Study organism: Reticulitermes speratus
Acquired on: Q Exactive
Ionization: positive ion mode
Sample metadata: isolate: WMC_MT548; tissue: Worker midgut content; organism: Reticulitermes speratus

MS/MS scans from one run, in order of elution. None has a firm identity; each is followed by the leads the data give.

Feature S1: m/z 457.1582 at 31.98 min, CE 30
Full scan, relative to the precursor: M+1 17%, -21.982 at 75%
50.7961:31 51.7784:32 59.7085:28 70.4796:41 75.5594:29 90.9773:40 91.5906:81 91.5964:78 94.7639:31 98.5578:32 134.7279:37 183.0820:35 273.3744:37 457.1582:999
Ion formula C21H26N2NaO8+; adduct and structure open. Another ion of the same compound would help confirm this.

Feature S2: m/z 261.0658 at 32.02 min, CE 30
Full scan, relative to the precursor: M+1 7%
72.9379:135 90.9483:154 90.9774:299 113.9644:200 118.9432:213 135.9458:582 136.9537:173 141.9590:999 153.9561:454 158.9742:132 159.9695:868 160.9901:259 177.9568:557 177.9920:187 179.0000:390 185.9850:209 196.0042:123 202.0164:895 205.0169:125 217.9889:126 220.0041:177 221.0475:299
Likely iron adduct ion: FeC9H19NO4+. Confidence 0.83.

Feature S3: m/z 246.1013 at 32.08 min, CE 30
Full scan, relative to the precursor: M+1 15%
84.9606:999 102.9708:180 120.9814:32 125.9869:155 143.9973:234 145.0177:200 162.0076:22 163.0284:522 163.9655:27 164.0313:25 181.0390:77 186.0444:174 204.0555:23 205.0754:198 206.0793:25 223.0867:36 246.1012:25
Likely calcium adduct ion: CaC9H20NO4+. Confidence 0.85.

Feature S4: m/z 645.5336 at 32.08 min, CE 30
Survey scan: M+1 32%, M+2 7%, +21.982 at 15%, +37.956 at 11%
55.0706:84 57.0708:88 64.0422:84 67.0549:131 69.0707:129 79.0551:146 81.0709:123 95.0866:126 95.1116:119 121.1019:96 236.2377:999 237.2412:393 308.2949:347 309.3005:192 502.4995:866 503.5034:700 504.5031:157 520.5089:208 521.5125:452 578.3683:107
Ion formula probably C36H74N2O5P+. Another ion of the same compound would help confirm this. Confidence 0.70.
Fragment ions: 520.5089 = C34H66NO2+; 502.4995 = C34H64NO+; 308.2949 = C20H38NO+; 236.2377 = C16H30N+; 121.1019 = C9H13+; 95.0866 = C7H11+; 81.0709 = C6H9+; 79.0551 = C6H7+; 69.0707 = C5H9+; 67.0549 = C5H7+; 57.0708 = C4H9+

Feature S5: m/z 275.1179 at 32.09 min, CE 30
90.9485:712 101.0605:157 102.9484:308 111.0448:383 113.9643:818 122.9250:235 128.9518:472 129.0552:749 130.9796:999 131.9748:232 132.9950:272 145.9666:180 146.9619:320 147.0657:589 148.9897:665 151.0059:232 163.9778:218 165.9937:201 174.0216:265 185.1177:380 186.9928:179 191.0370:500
Likely iron adduct ion: FeC11H25NO3+. Confidence 0.91.

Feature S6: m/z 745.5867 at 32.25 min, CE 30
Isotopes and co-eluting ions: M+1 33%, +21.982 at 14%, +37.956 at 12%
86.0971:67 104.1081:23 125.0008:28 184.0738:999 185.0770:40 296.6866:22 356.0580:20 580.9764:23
Likely formula C41H81N2O7P ([M+H]+, ion C41H82N2O7P+). Confidence 0.79.
Fragment ions: 184.0738 = C5H15NO4P+; 86.0971 = C5H12N+

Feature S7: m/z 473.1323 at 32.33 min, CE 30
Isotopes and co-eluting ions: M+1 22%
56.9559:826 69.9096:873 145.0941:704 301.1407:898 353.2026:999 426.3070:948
Ion formula C21H26KN2O8+; adduct and structure open. Another ion of the same compound would help confirm this. Some main peaks are unassigned, so the spectrum may be mixed.

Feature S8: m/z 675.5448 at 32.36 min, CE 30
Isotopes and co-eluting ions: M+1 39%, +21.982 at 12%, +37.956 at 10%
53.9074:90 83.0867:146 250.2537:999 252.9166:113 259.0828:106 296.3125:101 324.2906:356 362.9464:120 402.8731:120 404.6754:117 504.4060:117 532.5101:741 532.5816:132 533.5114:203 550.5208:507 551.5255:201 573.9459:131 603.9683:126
Likely inorganic or metal-containing ion. Confidence 0.65.

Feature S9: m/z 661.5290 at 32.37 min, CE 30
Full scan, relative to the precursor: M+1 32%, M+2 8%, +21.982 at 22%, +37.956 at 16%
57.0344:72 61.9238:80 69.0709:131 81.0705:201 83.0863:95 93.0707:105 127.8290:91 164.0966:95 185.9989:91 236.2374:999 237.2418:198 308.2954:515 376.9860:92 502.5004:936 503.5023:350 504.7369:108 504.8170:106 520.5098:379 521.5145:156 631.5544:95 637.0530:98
Probably PE-Cer 34:1;O2, C36H73N2O6P, as [M+H]+. Confidence 0.73.
Fragment ions: 520.5098 = C34H66NO2+; 502.5004 = C34H64NO+; 308.2954 = C20H38NO+; 236.2374 = C16H30N+; 93.0707 = C7H9+; 83.0863 = C6H11+; 81.0705 = C6H9+; 69.0709 = C5H9+; 57.0344 = C3H5O+

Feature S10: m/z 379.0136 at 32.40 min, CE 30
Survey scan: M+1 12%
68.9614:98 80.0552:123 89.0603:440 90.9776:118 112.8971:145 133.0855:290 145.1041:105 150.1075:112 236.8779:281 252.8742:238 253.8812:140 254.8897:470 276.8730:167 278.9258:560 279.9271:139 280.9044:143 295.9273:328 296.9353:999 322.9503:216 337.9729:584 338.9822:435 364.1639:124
Likely inorganic or metal-containing ion. Confidence 0.80.

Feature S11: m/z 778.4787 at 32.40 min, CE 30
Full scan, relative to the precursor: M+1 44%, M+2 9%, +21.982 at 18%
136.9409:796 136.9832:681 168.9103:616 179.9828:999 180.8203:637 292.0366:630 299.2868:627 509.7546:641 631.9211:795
Ion formula C41H74KNO8P+; adduct and structure open. Another ion of the same compound would help confirm this. Some main peaks are unassigned, so the spectrum may be mixed.

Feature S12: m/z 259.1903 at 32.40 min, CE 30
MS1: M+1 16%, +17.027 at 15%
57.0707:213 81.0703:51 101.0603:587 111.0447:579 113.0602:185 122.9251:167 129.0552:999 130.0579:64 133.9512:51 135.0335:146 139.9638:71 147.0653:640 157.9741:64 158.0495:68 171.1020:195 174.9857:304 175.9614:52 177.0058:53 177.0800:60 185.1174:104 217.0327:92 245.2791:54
[M+H]+ of C14H26O4; best candidate, uncertain: dibutyladipate, CCCCOC(=O)CCCCC(=O)OCCCC. Confidence 0.54.
Fragment ions: 185.1174 = C10H17O3+ loss of C4H10O; 171.1020 = C9H15O3+ loss of C5H12O; 147.0653 = C6H11O4+; 129.0552 = C6H9O3+; 113.0602 = C6H9O2+; 111.0447 = C6H7O2+; 101.0603 = C5H9O2+; 81.0703 = C6H9+; 57.0707 = C4H9+
Candidates for C14H26O4 [M+H]+, with the chance of each: dibutyladipate, CCCCOC(=O)CCCCC(=O)OCCCC 54%; Diisobutyl adipate, CC(C)COC(=O)CCCCC(=O)OCC(C)C 19%; not listed 27%

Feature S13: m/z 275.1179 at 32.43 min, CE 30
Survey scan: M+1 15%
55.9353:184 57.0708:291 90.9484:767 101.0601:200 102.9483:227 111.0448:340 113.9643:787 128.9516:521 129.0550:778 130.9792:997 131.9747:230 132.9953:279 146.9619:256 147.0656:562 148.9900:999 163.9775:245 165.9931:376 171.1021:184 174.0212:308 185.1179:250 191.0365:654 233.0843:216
Likely iron adduct ion: FeC11H25NO3+. Confidence 0.91.

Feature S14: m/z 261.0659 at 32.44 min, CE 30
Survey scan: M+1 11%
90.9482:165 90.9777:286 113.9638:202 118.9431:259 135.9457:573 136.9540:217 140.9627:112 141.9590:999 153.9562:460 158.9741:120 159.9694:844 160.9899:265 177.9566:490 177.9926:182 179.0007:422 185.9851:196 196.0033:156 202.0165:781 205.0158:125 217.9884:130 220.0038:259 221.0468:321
Likely iron adduct ion: FeC9H19NO4+. Confidence 0.83.

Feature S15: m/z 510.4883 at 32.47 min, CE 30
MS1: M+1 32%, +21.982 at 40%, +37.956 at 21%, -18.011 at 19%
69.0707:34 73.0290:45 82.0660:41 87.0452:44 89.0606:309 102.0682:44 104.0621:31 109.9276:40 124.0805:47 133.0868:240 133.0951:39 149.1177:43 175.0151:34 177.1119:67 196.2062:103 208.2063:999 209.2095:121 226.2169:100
A weak lead: Cer 32:1;O2, C32H63NO3, [M+H]+. Confidence 0.69.
Fragment ions: 226.2169 = C14H28NO+; 208.2063 = C14H26N+; 196.2062 = C13H26N+; 149.1177 = C7H17O3+; 87.0452 = C4H7O2+; 82.0660 = C5H8N+; 73.0290 = C3H5O2+

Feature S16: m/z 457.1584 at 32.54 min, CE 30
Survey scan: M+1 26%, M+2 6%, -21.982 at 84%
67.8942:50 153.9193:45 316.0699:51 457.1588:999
Ion formula probably C21H26N2NaO8+. Another ion of the same compound would help confirm this.

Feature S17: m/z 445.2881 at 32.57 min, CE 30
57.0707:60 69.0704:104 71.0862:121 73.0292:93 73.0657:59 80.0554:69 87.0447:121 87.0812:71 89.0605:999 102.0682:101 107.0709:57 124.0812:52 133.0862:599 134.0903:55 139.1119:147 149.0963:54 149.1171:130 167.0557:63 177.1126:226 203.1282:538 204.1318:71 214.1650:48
No confident match or formula. The spectrum may be mixed.

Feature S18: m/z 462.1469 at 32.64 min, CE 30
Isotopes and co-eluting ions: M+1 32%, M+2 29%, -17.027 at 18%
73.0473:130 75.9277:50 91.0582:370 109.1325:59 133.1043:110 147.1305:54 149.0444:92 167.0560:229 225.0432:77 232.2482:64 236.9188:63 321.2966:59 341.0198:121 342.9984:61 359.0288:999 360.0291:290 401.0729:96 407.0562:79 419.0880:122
Likely siloxane background ion. Confidence 0.95.

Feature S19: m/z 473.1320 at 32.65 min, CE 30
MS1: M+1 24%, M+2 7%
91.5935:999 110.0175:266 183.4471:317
Ion formula C21H26KN2O8+; adduct and structure open. Another ion of the same compound would help confirm this. Some main peaks are unassigned, so the spectrum may be mixed.

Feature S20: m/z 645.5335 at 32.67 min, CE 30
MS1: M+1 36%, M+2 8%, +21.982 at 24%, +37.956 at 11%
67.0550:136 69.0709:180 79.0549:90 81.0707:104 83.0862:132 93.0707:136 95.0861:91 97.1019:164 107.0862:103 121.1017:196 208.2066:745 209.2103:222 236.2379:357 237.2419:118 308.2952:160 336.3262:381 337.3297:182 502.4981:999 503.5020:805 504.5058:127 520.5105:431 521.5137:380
Ion formula probably C36H74N2O5P+. Confidence 0.53.
Fragment ions: 520.5105 = C34H66NO2+; 502.4981 = C34H64NO+; 336.3262 = C22H42NO+; 308.2952 = C20H38NO+; 236.2379 = C16H30N+; 208.2066 = C14H26N+; 121.1017 = C9H13+; 107.0862 = C8H11+; 97.1019 = C7H13+; 95.0861 = C7H11+; 93.0707 = C7H9+; 83.0862 = C6H11+; 81.0707 = C6H9+; 79.0549 = C6H7+; 69.0709 = C5H9+; 67.0550 = C5H7+

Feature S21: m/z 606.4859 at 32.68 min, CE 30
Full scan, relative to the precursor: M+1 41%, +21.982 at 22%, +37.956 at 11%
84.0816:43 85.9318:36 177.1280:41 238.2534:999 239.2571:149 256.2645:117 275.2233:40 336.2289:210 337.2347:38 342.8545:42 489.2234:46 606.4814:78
Probably CerP 33:0;O2, C33H68NO6P, as [M+H]+. Confidence 0.76.
Fragment ions: 606.4814 = precursor; 256.2645 = C16H34NO+; 238.2534 = C16H32N+; 177.1280 = C12H17O+; 84.0816 = C5H10N+

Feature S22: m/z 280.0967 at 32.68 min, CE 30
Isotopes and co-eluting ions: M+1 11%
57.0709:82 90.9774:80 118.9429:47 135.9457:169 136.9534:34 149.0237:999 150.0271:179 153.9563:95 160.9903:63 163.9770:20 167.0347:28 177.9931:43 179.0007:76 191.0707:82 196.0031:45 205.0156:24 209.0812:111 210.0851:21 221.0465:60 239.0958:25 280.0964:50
Tentative formulas, best first: C17H14NO3+ 0.09.
